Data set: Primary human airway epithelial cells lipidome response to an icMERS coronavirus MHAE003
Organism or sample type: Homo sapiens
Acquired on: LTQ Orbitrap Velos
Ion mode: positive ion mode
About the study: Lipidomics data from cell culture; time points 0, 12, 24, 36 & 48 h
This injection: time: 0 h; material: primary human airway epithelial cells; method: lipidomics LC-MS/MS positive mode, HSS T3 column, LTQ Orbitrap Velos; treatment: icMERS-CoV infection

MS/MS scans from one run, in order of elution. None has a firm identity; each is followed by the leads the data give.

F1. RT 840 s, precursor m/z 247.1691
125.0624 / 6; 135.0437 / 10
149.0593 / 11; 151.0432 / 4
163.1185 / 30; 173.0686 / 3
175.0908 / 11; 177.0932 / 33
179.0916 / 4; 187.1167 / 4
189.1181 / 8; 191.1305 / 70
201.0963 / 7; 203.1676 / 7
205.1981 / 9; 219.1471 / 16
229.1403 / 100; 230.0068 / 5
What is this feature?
Ion formula C16H23O2+; adduct and structure open. A better scan would help confirm this. Some main peaks are unassigned, so the spectrum may be mixed.

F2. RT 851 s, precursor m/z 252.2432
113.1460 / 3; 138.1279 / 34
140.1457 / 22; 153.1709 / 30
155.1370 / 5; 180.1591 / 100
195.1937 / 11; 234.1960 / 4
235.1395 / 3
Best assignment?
Ion formula C15H30N3+; adduct and structure open. A better scan would help confirm this. Some main peaks are unassigned, so the spectrum may be mixed.

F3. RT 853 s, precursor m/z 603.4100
121.0646 / 44 <C8H9O+>; 131.0701 / 6 <C6H11O3+>
133.0857 / 100 <C6H13O3+>; 147.0802 / 22 <C10H11O+>
149.0958 / 9 <C10H13O+>; 163.1117 / 5 <C11H15O+>
165.0908 / 34 <C10H13O2+>; 167.1061 / 3
177.1119 / 17 <C8H17O4+>; 191.1062 / 6 <C12H15O2+>
193.1215 / 3; 209.1170 / 9 <C12H17O3+>
233.1897 / 65 <C16H25O+>; 259.2055 / 6 <C18H27O+>
275.2365 / 4 <C19H31O+>; 277.2159 / 83 <C18H29O2+>
Which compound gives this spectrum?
Tentatively Igepal CA, CC(C)(C)CC(C)(C)c1ccc(OCCOCCOCCOCCOCCOCCOCCOCCOCCO)cc1 (C32H58O10, [M+H]+). Class: Benzene and substituted derivatives. (p = 0.51).
Structure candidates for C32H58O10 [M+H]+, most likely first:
  Igepal CA, CC(C)(C)CC(C)(C)c1ccc(OCCOCCOCCOCCOCCOCCOCCOCCOCCO)cc1 (51%)
  none of these (49%)

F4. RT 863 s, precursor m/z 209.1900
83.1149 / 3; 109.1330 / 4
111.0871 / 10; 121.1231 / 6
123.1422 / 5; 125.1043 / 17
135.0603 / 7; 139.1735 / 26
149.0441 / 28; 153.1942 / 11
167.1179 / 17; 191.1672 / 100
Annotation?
Ion formula C14H25O+; adduct and structure open. A better scan would help confirm this. Some main peaks are unassigned, so the spectrum may be mixed.

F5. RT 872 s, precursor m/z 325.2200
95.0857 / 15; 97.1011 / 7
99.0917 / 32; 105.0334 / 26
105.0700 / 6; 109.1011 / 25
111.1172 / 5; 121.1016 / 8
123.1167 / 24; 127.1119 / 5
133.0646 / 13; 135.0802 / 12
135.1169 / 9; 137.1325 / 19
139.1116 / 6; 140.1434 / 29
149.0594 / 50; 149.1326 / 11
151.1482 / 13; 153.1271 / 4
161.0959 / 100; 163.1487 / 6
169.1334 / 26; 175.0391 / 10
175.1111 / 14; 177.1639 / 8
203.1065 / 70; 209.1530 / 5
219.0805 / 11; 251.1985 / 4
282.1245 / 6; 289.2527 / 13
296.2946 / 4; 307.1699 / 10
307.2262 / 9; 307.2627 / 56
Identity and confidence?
Small ions: 163.1487 C12H19+, 151.1482 C11H19+, 149.1326 C11H17+, 140.1434 C9H18N+, 137.1325 C10H17+, 135.1169 C10H15+, 123.1167 C9H15+, 121.1016 C9H13+, 111.1172 C8H15+, 109.1011 C8H13+, 105.0700 C8H9+, 99.0917 C5H11N2+, 97.1011 C7H13+, 95.0857 C7H11+.

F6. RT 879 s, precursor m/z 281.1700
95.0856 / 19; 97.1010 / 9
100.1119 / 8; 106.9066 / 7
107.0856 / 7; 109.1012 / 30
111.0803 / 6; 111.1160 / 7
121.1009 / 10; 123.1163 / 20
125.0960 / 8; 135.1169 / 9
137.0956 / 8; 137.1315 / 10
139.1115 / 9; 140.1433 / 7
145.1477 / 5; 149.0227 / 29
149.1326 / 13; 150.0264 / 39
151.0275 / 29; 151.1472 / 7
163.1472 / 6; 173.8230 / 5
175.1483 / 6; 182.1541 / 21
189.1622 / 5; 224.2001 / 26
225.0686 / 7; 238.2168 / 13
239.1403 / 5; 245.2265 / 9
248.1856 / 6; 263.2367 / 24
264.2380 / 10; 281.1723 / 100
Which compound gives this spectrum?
Small ions: 151.1472 C11H19+, 149.1326 C11H17+, 140.1433 C9H18N+, 137.1315 C10H17+, 135.1169 C10H15+, 123.1163 C9H15+, 111.1160 C8H15+, 109.1012 C8H13+, 107.0856 C8H11+, 100.1119 C6H14N+, 95.0856 C7H11+.

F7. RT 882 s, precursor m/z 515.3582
93.0700 / 7 <C7H9+>; 119.0491 / 5 <C8H7O+>
119.0854 / 3; 121.0647 / 100 <C8H9O+>
133.0858 / 80; 135.0804 / 4 <C9H11O+>
147.0802 / 37 <C10H11O+>; 149.0959 / 11 <C10H13O+>
163.1117 / 5 <C11H15O+>; 165.0909 / 51 <C10H13O2+>
177.1122 / 9; 177.1273 / 6 <C12H17O+>
209.1170 / 9 <C12H17O3+>; 233.1898 / 97 <C16H25O+>
277.2160 / 65 <C18H29O2+>
Best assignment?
Tentatively CC(C)(C)CC(C)(C)c1ccc(OCCOCCOCCOCCOCCOCCOCCO)cc1 (C28H50O8, [M+H]+). Class: Benzene and substituted derivatives. (p = 0.67).
Structure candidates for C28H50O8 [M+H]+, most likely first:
  CC(C)(C)CC(C)(C)c1ccc(OCCOCCOCCOCCOCCOCCOCCO)cc1 (67%)
  CCCCCCCCc1ccc(OCCOCCOCCOCCOCCOCCOCCO)cc1 (3%)
  none of these (30%)

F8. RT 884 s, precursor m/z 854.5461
103.0389 / 100 <C4H7O3+>; 121.0646 / 7 <C8H9O+>
133.0857 / 6 <C6H13O3+>; 147.0650 / 8 <C6H11O4+>
147.0802 / 6 <C10H11O+>; 165.0908 / 5 <C10H13O2+>
233.1897 / 19 <C16H25O+>; 235.1174 / 3
277.2160 / 23 <C18H29O2+>
Annotation?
Tentatively CCCCCCCCc1ccc(OCCOCCOCCOCCOCCOCCOCCOCCOCCOCCOCCOCCOCCOCC(=O)O)cc1 or a related isomer (C42H76O16, [M+NH4]+). (p = 0.51).
Structure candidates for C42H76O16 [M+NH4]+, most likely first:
  CCCCCCCCc1ccc(OCCOCCOCCOCCOCCOCCOCCOCCOCCOCCOCCOCCOCCOCC(=O)O)cc1 (30%)
  CC(C)(C)CC(C)(C)c1ccc(OCCOCCOCCOCCOCCOCCOCCOCCOCCOCCOCCOCCOCCOCC(=O)O)cc1 (in silico) (12%)
  none of these (58%)
